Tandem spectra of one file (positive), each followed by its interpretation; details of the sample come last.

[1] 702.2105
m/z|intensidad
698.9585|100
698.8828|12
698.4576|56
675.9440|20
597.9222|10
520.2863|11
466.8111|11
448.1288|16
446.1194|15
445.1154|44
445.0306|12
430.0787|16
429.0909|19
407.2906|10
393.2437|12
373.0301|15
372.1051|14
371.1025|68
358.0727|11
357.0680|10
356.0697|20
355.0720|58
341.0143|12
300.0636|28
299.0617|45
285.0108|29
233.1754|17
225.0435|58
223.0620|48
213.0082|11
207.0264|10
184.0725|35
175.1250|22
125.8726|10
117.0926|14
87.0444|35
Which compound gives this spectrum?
Likely siloxane background ion. A better scan would help confirm this. (p = 0.93). Retention time: 734 s.

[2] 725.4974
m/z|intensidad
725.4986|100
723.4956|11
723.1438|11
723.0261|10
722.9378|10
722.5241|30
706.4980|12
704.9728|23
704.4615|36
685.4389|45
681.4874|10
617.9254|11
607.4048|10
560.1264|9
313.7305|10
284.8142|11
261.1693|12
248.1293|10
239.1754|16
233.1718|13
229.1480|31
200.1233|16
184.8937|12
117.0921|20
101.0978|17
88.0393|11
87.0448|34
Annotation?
No confident formula. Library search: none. Retention time: 734 s.

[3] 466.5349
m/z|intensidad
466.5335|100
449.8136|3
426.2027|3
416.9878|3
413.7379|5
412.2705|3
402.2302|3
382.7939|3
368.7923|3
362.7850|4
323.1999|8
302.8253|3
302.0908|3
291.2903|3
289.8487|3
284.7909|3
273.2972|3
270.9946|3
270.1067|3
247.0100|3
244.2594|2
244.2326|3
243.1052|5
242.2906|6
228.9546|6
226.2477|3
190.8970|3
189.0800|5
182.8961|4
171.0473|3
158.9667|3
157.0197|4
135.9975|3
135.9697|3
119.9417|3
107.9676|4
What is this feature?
Ion formula probably C32H68N+. Retention time: 775 s.

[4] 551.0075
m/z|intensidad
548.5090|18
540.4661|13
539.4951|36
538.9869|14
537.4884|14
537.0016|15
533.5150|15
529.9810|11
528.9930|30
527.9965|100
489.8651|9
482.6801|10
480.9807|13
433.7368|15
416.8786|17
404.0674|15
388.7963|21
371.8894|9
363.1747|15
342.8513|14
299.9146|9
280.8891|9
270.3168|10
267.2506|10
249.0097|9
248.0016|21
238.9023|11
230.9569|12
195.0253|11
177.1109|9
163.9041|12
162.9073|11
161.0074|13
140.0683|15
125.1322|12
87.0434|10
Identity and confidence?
No confident formula. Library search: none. Retention time: 789 s.

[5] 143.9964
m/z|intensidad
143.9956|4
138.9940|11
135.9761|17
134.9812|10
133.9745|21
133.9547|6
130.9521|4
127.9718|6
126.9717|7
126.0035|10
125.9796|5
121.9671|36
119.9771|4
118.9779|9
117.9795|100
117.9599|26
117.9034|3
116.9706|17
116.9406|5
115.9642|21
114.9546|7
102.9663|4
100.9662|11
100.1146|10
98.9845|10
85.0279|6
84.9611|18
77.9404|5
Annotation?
Likely inorganic or metal-containing ion. A better scan would help confirm this. (p = 0.73). Retention time: 798 s.

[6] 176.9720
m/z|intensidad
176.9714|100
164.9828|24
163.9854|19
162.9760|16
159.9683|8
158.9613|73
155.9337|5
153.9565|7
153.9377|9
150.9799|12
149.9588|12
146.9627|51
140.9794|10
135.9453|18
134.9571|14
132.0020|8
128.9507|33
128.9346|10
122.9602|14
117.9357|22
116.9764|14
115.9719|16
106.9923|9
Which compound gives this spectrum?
[M+H]+ of CH6O6P2, probably Medronic acid, O=P(O)(O)CP(=O)(O)O. Retention time: 824 s.

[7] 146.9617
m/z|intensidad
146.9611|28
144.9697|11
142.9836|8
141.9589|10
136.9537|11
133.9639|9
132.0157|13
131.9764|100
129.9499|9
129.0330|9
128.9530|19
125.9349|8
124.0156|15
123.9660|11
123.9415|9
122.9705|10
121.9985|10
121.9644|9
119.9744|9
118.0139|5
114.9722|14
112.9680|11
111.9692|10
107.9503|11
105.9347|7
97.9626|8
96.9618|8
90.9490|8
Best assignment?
Ion formula probably C2H5Cl2O3+. Another ion of the same compound would help confirm this. Some main peaks are unassigned, so the spectrum may be mixed. Retention time: 838 s.

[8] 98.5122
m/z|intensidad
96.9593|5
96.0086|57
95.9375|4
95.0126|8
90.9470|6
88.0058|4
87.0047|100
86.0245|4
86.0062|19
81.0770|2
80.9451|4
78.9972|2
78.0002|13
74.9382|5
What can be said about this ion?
No confident formula. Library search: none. Retention time: 856 s.

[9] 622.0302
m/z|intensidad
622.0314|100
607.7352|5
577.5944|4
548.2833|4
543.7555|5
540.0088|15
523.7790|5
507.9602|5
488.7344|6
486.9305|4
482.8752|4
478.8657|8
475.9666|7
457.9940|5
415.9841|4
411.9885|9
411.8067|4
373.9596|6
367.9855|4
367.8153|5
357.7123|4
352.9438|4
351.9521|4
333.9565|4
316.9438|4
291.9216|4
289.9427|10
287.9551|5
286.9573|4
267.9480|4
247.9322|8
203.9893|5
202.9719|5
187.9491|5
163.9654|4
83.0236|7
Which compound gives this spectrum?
No confident formula. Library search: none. Retention time: 862 s.

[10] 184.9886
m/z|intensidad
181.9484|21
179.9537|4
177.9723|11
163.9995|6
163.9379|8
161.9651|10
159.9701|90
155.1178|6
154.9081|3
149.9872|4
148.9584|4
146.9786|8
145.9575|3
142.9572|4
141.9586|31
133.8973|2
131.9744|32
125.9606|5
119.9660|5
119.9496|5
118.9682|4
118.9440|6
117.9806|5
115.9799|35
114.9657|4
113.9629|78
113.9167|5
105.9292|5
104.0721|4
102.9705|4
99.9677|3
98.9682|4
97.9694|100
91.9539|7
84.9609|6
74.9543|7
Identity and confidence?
Likely inorganic or metal-containing ion. (p = 0.80). Retention time: 900 s.

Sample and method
Species: Mus musculus
Instrument: Bruker impact HD (Q-TOF)
This injection: time: embryonic day 17.5; material: urine
Project: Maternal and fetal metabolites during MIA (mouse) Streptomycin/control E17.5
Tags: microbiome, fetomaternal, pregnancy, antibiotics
